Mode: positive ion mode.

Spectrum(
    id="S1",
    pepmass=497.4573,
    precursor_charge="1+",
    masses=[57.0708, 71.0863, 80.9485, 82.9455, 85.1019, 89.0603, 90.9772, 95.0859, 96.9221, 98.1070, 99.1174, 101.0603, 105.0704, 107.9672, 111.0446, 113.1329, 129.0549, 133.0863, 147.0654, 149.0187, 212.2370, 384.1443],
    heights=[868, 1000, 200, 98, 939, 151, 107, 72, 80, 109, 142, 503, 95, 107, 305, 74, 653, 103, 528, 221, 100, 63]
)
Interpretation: Fragments with one fitting formula: 129.0549 C6H9O3+, 101.0603 C5H9O2+, 85.1019 C6H13+, 71.0863 C5H11+, 57.0708 C4H9+. No formula scored well. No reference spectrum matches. RT = 567 s

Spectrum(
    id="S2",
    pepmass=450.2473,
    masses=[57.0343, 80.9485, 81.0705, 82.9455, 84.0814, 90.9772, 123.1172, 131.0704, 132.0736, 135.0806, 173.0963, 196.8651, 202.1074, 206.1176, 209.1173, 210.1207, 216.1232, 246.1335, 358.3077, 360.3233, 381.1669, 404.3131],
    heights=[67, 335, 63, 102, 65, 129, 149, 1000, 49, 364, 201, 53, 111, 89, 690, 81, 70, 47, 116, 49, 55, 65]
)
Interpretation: Fragments with one fitting formula: 84.0814 C5H10N+, 81.0705 C6H9+, 57.0343 C3H5O+. Ranked ion formulas (unconfirmed): C24H36NO7+ (score 0.22, explains 64%). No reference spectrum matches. RT = 82 s

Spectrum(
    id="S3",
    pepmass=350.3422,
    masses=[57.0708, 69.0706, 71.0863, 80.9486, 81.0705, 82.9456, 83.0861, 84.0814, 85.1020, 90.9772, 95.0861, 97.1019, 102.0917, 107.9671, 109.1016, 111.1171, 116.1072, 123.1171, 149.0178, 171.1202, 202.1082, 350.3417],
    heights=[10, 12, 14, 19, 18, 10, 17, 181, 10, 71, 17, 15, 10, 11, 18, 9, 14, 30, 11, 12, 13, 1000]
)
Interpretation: Fragments with one fitting formula: 109.1016 C8H13+, 95.0861 C7H11+, 84.0814 C5H10N+, 83.0861 C6H11+, 81.0705 C6H9+. Often a marker: 84.0814 (lysine or pipecolate immonium); isomers are possible. No formula scored well. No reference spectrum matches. RT = 449 s

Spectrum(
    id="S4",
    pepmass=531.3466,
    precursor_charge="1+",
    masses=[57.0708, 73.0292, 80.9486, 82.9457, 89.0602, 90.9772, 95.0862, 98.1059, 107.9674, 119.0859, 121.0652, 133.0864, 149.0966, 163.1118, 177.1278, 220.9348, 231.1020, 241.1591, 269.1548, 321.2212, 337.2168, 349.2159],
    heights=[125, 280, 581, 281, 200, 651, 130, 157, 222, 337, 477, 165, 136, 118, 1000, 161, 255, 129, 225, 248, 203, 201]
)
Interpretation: Fragments with one fitting formula: 133.0864 C6H13O3+, 121.0652 C8H9O+, 119.0859 C9H11+, 89.0602 C4H9O2+, 73.0292 C3H5O2+. Often a marker: 133.0864 (polyethylene glycol unit), 89.0602 (polyethylene glycol unit); isomers are possible. No formula scored well. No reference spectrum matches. RT = 359 s

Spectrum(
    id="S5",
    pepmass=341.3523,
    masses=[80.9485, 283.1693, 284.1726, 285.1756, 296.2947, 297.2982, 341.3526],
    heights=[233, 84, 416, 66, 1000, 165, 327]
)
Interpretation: Precursor loses C2H7N to 296.2947. [M+H]+ of C21H44N2O; a weak lead is N-[3-(dimethylamino)propyl]hexadecanamide, CCCCCCCCCCCCCCCC(=O)NCCCN(C)C or something close to it. RT = 180 s.
Structure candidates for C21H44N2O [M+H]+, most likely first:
- N-[3-(dimethylamino)propyl]hexadecanamide, CCCCCCCCCCCCCCCC(=O)NCCCN(C)C 57%
- something else 43%

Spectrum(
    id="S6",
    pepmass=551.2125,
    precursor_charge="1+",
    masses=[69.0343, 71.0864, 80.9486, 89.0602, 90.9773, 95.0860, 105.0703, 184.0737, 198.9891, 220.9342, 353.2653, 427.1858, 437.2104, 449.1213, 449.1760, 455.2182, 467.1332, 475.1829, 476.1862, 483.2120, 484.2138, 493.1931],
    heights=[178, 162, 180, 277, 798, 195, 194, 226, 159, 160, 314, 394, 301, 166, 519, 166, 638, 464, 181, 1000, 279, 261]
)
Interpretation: Fragments with one fitting formula: 105.0703 C8H9+, 95.0860 C7H11+, 89.0602 C4H9O2+, 71.0864 C5H11+, 69.0343 C4H5O+. Often a marker: 89.0602 (polyethylene glycol unit); isomers are possible. No formula scored well. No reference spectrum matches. RT = 323 s

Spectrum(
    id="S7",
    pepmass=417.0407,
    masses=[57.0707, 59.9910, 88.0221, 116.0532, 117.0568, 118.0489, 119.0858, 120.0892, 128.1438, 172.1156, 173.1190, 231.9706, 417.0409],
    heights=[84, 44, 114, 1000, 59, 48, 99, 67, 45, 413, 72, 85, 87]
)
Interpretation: Fragments with one fitting formula: 119.0858 C9H11+, 57.0707 C4H9+. No formula scored well. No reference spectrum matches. RT = 252 s

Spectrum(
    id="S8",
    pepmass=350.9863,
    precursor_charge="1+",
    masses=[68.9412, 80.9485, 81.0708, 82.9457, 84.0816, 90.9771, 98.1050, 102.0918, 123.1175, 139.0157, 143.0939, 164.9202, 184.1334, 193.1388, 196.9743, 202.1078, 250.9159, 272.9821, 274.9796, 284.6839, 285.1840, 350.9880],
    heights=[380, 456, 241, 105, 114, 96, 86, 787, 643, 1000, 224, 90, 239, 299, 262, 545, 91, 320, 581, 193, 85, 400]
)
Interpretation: Fragments with one fitting formula: 102.0918 C5H12NO+, 84.0816 C5H10N+, 81.0708 C6H9+. No formula scored well. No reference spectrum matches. RT = 90 s

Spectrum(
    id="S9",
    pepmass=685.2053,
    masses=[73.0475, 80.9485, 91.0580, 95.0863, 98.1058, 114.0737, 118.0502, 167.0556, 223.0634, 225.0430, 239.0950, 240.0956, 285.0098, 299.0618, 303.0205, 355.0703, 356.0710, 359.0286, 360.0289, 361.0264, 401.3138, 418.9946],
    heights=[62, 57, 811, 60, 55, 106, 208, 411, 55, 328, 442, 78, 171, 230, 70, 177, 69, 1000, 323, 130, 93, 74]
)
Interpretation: Fragments with one fitting formula: 118.0502 C4H8NO3+, 95.0863 C7H11+. No formula scored well. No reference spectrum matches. RT = 545 s

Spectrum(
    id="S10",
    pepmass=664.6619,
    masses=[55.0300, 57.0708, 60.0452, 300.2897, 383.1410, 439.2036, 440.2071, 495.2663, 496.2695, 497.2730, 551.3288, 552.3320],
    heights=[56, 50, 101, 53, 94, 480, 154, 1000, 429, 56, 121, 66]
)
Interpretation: Fragments with one fitting formula: 60.0452 C2H6NO+, 57.0708 C4H9+. No formula scored well. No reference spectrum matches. RT = 600 s

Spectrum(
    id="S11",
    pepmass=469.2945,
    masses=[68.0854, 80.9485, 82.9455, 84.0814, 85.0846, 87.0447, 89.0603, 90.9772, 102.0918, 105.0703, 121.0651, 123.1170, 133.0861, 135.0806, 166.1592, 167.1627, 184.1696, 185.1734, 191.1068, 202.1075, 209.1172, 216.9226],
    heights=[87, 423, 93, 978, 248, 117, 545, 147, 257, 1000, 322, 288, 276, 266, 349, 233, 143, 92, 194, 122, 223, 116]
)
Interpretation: Fragments with one fitting formula: 166.1592 C11H20N+, 121.0651 C8H9O+, 105.0703 C8H9+, 89.0603 C4H9O2+, 84.0814 C5H10N+. Often a marker: 89.0603 (polyethylene glycol unit), 84.0814 (lysine or pipecolate immonium); isomers are possible. No formula scored well. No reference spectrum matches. RT = 86 s

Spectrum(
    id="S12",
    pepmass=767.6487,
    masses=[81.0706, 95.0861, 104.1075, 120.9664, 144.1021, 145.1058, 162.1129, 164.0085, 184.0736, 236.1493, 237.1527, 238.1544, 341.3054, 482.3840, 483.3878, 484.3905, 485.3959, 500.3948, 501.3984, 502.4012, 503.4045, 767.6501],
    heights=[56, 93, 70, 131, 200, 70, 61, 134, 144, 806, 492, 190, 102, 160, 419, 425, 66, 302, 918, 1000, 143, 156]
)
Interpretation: Fragments with one fitting formula: 162.1129 C7H16NO3+, 104.1075 C5H14NO+, 95.0861 C7H11+, 81.0706 C6H9+. No formula scored well. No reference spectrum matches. RT = 498 s

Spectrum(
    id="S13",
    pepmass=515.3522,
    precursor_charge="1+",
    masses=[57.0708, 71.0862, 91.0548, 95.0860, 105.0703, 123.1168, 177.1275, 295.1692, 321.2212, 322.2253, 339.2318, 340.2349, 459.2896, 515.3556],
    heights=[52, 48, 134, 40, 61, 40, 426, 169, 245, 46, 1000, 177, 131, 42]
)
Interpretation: Ranked ion formulas (unconfirmed): C35H47O3+ (score 0.63, explains 81%). The first would be C35H46O3 as [M+H]+. Under C35H47O3+: fragment formulas: 459.2896 C31H39O3+, 339.2318 C23H31O2+, 321.2212 C23H29O+, 295.1692 C20H23O2+, 177.1275 C12H17O+, 91.0548 C7H7+. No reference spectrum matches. RT = 477 s

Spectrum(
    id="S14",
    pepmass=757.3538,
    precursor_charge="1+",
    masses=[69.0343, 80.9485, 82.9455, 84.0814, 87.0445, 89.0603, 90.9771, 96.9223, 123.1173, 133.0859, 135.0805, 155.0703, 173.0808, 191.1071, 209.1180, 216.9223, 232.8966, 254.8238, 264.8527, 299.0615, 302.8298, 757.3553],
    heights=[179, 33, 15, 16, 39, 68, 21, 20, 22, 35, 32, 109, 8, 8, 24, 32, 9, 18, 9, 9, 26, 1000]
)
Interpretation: Fragments with one fitting formula: 89.0603 C4H9O2+, 87.0445 C4H7O2+, 84.0814 C5H10N+, 69.0343 C4H5O+. Often a marker: 89.0603 (polyethylene glycol unit); isomers are possible. Ranked ion formulas (unconfirmed): C39H53N2O13+ (score 0.15, explains 64%). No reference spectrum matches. RT = 80 s

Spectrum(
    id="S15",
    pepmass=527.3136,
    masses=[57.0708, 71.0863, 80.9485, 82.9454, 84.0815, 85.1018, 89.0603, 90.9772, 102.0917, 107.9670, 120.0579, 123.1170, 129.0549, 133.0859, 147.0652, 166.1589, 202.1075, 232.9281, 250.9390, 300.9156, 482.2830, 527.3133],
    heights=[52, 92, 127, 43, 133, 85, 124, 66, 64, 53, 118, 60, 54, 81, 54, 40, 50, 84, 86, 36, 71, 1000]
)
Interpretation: Fragments with one fitting formula: 102.0917 C5H12NO+, 89.0603 C4H9O2+, 85.1018 C6H13+, 84.0815 C5H10N+, 71.0863 C5H11+. Often a marker: 89.0603 (polyethylene glycol unit), 84.0815 (lysine or pipecolate immonium); isomers are possible. No formula scored well. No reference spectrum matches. RT = 288 s

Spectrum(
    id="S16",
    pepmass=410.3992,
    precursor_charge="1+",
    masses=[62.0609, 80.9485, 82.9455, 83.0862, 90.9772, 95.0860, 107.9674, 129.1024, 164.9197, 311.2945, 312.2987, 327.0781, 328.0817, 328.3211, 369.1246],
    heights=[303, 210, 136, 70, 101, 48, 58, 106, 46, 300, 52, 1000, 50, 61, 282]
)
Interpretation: Best ion formula, uncertain: C26H52NO2+. Some main peaks are unassigned, so the spectrum may be mixed. RT = 334 s

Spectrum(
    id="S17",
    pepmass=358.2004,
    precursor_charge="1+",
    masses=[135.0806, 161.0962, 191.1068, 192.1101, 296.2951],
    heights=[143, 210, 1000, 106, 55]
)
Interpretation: Likely Bisphenol A diglycidyl ether, CC(C)(c1ccc(OCC2CO2)cc1)c1ccc(OCC2CO2)cc1 (C21H24O4, [M+NH4]+). Class: Benzene and substituted derivatives. RT = 90 s.
Structure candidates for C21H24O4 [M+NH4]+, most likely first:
- Bisphenol A diglycidyl ether, CC(C)(c1ccc(OCC2CO2)cc1)c1ccc(OCC2CO2)cc1 90%
- something else 10%

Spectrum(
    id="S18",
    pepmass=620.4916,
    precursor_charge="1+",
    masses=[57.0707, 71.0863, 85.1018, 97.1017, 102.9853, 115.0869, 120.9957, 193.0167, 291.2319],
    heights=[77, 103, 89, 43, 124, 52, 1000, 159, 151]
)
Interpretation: Ranked ion formulas (unconfirmed): C34H70NO6S+ (score 0.88, explains 93%). Under C34H70NO6S+: peaks explained: 291.2319 C19H31O2+, 193.0167 C6H9O5S+, 120.9957 C3H5O3S+, 102.9853 C3H3O2S+, 85.1018 C6H13+, 71.0863 C5H11+. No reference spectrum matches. RT = 495 s

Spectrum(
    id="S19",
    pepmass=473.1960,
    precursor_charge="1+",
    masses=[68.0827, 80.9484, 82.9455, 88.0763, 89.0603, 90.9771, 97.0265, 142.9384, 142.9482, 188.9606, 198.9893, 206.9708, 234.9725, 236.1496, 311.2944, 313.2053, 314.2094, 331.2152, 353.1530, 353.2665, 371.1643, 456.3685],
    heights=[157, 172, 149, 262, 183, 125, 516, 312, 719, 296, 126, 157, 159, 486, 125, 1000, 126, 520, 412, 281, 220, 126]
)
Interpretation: Fragments with one fitting formula: 89.0603 C4H9O2+, 88.0763 C4H10NO+. Often a marker: 89.0603 (polyethylene glycol unit); isomers are possible. No formula scored well. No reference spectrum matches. RT = 322 s

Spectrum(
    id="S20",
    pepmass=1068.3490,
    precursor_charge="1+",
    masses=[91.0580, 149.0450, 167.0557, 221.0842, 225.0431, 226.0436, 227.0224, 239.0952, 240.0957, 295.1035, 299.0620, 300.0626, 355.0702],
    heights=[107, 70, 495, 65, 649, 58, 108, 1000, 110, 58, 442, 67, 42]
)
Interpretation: Likely siloxane background ion. RT = 604 s

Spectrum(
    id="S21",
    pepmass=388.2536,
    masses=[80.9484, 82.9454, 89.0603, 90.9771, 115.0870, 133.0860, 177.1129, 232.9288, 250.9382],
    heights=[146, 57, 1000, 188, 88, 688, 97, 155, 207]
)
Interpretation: Peaks explained: 133.0860 C6H13O3+, 89.0603 C4H9O2+. Likely Octaethylene glycol, OCCOCCOCCOCCOCCOCCOCCOCCO (C16H34O9, [M+NH4]+). RT = 276 s.
Structure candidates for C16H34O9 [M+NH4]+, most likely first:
- Octaethylene glycol, OCCOCCOCCOCCOCCOCCOCCOCCO 70%
- something else 30%

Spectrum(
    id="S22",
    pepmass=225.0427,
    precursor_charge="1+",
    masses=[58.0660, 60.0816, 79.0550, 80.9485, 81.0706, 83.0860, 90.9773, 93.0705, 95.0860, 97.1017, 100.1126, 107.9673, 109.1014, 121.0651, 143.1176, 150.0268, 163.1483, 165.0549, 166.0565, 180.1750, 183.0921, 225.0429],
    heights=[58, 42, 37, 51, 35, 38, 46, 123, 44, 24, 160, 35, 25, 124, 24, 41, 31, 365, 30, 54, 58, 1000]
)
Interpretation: Fragments with one fitting formula: 121.0651 C8H9O+, 93.0705 C7H9+, 83.0860 C6H11+, 81.0706 C6H9+, 79.0550 C6H7+. No formula scored well. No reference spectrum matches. RT = 623 s

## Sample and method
Species: Mus musculus
MS platform: Q Exactive Plus
Treatment: acetamiprid
Material: cells
Strain: Neuro-2a
Project: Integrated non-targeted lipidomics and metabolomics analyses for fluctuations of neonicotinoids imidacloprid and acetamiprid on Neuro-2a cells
